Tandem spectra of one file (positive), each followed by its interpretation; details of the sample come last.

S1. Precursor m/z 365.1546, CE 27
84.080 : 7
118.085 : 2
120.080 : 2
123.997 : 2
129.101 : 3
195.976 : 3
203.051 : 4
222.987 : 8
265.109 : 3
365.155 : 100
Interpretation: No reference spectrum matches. No formula scored well. Fragments with one fitting formula: 120.080 C8H10N+, 118.085 C5H12NO2+, 84.080 C5H10N+. Elutes at 40 s.

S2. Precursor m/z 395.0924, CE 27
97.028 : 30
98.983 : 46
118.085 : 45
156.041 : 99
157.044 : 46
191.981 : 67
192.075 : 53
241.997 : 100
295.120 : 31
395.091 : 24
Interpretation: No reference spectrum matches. No formula scored well. Fragments with one fitting formula: 118.085 C5H12NO2+. Elutes at 38 s.

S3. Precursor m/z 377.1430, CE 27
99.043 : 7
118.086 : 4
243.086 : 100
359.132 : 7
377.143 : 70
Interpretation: Likely Riboflavin, Cc1cc2nc3c(=O)[nH]c(=O)nc-3n(CC(O)C(O)C(O)CO)c2cc1C (C17H20N4O6, [M+H]+). Elutes at 37 s.
Candidates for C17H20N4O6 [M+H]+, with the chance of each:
- Riboflavin, Cc1cc2nc3c(=O)[nH]c(=O)nc-3n(CC(O)C(O)C(O)CO)c2cc1C 0.87
- something else 0.13
Peak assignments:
- 377.143: C17H21N4O6+ (precursor)
- 359.132: C17H19N4O5+
- 118.086: C5H12NO2+
- 99.043: C5H7O2+

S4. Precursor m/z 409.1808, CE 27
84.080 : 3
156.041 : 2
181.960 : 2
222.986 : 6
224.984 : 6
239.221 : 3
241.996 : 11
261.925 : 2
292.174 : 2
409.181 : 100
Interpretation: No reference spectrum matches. No formula scored well. Fragments with one fitting formula: 84.080 C5H10N+. Elutes at 39 s.

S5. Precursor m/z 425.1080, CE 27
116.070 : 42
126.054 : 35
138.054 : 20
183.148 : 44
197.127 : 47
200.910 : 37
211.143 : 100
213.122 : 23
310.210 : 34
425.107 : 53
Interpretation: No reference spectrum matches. No formula scored well. Fragments with one fitting formula: 116.070 C5H10NO2+. Elutes at 39 s.

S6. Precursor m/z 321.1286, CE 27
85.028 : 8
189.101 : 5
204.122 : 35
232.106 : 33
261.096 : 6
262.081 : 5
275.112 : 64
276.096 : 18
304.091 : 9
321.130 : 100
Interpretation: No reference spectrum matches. No formula scored well. Fragments with one fitting formula: 85.028 C4H5O2+. Elutes at 38 s.

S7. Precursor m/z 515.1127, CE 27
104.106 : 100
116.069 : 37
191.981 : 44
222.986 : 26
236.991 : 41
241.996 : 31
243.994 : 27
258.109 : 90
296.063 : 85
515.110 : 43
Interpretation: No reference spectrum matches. No formula scored well. Fragments with one fitting formula: 116.069 C5H10NO2+, 104.106 C5H14NO+. Elutes at 39 s.

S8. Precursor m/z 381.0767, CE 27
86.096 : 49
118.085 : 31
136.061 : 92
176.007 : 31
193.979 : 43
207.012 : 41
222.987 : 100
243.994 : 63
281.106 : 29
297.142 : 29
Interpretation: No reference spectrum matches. No formula scored well. Fragments with one fitting formula: 118.085 C5H12NO2+, 86.096 C5H12N+. Elutes at 39 s.

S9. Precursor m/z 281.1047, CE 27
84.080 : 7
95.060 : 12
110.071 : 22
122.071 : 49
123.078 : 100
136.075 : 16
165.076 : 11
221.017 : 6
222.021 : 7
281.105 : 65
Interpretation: Tentative composition C12H17N4O2S+. Elutes at 37 s.
Candidates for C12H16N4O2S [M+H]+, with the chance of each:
- Cc1ncc(Cn2c(C)c(CCO)sc2=O)c(N)n1 0.44
- something else 0.56
Peak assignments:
- 281.105: C12H17N4O2S+ (precursor)
- 165.076: C7H9N4O+
- 136.075: C8H10NO+
- 123.078: C6H9N3+•
- 122.071: C6H8N3+
- 110.071: C5H8N3+
- 95.060: C5H7N2+
- 84.080: C5H10N+

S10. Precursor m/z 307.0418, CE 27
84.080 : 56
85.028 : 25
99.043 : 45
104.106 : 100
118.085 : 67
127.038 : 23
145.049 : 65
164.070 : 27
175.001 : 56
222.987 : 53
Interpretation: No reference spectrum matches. Candidate ion formulas, none certain: C10H15N2O5S2+, score 0.10. Fragments with one fitting formula: 104.106 C5H14NO+, 85.028 C4H5O2+, 84.080 C5H10N+. Elutes at 38 s.

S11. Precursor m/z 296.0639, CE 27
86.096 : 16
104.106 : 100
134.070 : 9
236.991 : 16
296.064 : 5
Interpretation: Likely Glycero-3-phosphocholine, C[N+](C)(C)CCOP(=O)([O-])OCC(O)CO (C8H20NO6P, [M+K]+). Likely class: Glycerophospholipids. Elutes at 36 s.
Candidates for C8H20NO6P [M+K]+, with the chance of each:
- Glycero-3-phosphocholine, C[N+](C)(C)CCOP(=O)([O-])OCC(O)CO 0.87
- something else 0.13
Peak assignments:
- 296.064: C8H20KNO6P+ (precursor)
- 236.991: C5H11KO6P+ (piece *CCOP(=O)([O-])OCC(O)CO)
- 104.106: C5H14NO+ choline
- 86.096: C5H12N+

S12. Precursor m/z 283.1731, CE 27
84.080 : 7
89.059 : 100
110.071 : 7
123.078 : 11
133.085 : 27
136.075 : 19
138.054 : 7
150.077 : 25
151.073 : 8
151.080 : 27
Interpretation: Tentative composition C12H27O7+. May be an in-source fragment. Elutes at 37 s.
Peak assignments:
- 151.073: C9H11O2+
- 133.085: C6H13O3+
- 89.059: C4H9O2+

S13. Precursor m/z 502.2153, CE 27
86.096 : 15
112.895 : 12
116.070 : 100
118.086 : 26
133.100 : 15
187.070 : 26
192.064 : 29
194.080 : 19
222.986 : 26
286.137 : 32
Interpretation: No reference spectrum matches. No formula scored well. Fragments with one fitting formula: 133.100 C10H13+, 118.086 C5H12NO2+, 116.070 C5H10NO2+, 86.096 C5H12N+. Elutes at 37 s.

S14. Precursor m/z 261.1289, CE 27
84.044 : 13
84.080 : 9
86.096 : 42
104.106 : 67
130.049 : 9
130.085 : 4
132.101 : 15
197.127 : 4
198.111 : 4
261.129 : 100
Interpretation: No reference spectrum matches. No formula scored well. Elutes at 39 s.

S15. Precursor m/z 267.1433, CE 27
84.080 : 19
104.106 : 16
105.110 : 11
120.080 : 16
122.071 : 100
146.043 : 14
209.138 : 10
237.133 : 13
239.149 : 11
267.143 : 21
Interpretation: Tentative composition C12H19N4O3+. The spectrum may be mixed. Elutes at 37 s.
Peak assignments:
- 267.143: C12H19N4O3+ (precursor)
- 239.149: C11H19N4O2+
- 237.133: C11H17N4O2+
- 209.138: C10H17N4O+
- 122.071: C6H8N3+
- 120.080: C8H10N+
- 104.106: C5H14NO+
- 84.080: C5H10N+

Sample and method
Species: Helicoverpa armigera
Mass spectrometer: Thermo Fusion Tribrid Orbitrap
Material: whole larvae
Time: mid response (12-24 h)
Treatment: artificial diet (control)
Method: positive mode
Medium: artificial diet
Sample: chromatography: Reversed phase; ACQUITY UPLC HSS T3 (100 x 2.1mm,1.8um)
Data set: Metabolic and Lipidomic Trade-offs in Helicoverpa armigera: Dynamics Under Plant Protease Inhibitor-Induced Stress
